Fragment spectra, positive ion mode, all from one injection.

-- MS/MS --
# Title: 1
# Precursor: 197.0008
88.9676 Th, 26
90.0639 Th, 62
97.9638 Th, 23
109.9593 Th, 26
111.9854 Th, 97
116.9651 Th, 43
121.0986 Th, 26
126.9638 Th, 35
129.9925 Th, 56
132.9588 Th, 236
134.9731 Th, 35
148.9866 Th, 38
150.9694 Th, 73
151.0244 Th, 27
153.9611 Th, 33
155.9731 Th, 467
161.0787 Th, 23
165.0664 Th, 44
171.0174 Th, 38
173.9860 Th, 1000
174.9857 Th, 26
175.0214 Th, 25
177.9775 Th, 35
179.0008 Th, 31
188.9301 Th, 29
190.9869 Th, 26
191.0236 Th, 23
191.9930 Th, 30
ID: Reads as inorganic or metal-containing ion. Confidence 0.80. Retention time: 7.6 min.

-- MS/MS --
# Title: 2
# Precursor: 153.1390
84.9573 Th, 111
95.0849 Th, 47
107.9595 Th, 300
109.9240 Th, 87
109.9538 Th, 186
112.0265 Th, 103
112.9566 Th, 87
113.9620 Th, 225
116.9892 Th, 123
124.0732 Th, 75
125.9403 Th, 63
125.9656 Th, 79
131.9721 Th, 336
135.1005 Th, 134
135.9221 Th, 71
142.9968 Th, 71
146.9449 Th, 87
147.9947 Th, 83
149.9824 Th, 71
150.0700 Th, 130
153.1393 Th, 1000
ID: Not annotated. Retention time: 7.7 min.

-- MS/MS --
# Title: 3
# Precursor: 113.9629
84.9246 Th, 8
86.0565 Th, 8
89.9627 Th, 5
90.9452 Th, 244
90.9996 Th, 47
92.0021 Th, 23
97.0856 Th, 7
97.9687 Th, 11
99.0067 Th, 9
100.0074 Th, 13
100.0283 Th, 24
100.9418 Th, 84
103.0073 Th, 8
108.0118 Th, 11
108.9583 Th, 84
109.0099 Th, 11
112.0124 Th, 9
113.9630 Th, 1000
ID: Reads as inorganic or metal-containing ion. A better scan would help confirm this. Confidence 0.76. Retention time: 7.7 min.

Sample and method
MS platform: maXis
Study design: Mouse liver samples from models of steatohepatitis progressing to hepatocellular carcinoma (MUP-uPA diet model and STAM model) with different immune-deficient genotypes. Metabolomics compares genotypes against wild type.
Run type: blank
Dataset: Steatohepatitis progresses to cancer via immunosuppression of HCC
